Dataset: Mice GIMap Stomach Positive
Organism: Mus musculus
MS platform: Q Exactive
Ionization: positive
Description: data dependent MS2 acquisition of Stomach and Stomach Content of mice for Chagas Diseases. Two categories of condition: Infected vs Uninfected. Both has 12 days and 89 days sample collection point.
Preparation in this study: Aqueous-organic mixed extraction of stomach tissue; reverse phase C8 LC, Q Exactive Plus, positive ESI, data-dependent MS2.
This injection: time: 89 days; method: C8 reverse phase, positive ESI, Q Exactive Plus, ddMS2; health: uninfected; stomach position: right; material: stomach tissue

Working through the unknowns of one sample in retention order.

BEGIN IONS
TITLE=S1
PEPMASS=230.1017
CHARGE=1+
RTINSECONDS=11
70.065 34 C4H8N+
72.081 50 C4H10N+
81.034 34 C5H5O+
86.060 36 C4H8NO+
86.096 100 C5H12N+
91.054 44 C7H7+
98.060 47 C5H8NO+
98.097 42 C6H12N+
142.087 39 C7H12NO2+
230.101 46 C10H16NO5+ (precursor)
END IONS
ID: Tentative composition C10H16NO5+. Estimated probability 0.81.

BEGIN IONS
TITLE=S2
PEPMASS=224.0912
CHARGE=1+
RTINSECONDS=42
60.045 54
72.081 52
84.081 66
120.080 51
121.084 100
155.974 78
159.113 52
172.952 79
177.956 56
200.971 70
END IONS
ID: Tentative composition C11H14NO4+. Much of the strong signal is not assigned to this ion.

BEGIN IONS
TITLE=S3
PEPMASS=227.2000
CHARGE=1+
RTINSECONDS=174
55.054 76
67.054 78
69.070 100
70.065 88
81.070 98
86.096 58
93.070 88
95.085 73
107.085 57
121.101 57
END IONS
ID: Small ions: 95.085 C7H11+, 81.070 C6H9+, 69.070 C5H9+, 67.054 C5H7+, 55.054 C4H7+.

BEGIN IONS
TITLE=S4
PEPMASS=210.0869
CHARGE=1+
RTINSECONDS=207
70.065 31 C4H8N+
80.049 23 C5H6N+
81.034 23 C5H5O+
114.066 31 C4H8N3O+
136.076 26 C8H10NO+
164.070 32
164.082 26 C8H10N3O+
164.107 68
192.101 49
210.089 100 C9H12N3O3+ (precursor)
END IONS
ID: Tentative composition C9H12N3O3+. The call may need more than this one scan. Estimated probability 0.77.
Structure candidates, most likely first: 3-hydroxypropionyl histidine, O=C(CCO)NC(Cc1cnc[nH]1)C(=O)O as [M+H-H2O]+, p=0.17 | 3-(1H-imidazol-5-yl)-2-(prop-2-enoylamino)propanoic acid, C=CC(=O)NC(Cc1cnc[nH]1)C(=O)O as [M+H]+ (in silico), p=0.06 | not listed, p=0.77

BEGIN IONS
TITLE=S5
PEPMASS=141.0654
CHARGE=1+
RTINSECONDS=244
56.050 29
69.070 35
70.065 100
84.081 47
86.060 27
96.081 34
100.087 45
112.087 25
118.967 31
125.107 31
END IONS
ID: Tentative composition C6H9N2O2+. Much of the strong signal is not assigned to this ion.

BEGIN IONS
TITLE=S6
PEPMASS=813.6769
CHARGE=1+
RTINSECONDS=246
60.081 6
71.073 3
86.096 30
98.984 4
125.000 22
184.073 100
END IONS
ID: Small ions: 86.096 C5H12N+, 60.081 C3H10N+.

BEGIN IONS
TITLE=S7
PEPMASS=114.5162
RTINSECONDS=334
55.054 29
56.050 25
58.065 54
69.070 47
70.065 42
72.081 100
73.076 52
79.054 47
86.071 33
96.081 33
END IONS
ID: No annotation.

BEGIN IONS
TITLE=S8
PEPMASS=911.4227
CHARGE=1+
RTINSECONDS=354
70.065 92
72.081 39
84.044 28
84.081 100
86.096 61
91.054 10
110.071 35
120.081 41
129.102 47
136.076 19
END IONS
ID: Small ions: 136.076 C8H10NO+, 129.102 C6H13N2O+, 120.081 C8H10N+, 110.071 C5H8N3+, 91.054 C7H7+, 86.096 C5H12N+, 84.081 C5H10N+, 84.044 C4H6NO+, 72.081 C4H10N+, 70.065 C4H8N+.

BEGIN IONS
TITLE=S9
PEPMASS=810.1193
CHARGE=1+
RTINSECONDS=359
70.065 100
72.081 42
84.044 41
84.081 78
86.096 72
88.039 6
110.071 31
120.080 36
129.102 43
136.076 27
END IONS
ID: Small ions: 136.076 C8H10NO+, 129.102 C6H13N2O+, 120.080 C8H10N+, 110.071 C5H8N3+, 88.039 C3H6NO2+, 86.096 C5H12N+, 84.081 C5H10N+, 84.044 C4H6NO+, 72.081 C4H10N+, 70.065 C4H8N+.

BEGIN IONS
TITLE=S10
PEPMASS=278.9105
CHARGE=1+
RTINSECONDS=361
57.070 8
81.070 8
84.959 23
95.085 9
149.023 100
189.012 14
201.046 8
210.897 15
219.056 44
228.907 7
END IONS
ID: Small ions: 57.070 C4H9+.

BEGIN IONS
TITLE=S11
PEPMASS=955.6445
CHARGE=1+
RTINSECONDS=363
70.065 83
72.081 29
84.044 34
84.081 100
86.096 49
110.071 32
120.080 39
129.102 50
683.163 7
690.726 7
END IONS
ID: Small ions: 129.102 C6H13N2O+, 120.080 C8H10N+, 110.071 C5H8N3+, 86.096 C5H12N+, 84.081 C5H10N+, 84.044 C4H6NO+, 72.081 C4H10N+, 70.065 C4H8N+.

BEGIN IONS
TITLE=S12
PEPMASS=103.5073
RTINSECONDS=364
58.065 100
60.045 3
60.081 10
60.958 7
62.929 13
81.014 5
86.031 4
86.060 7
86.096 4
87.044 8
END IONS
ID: Unknown.
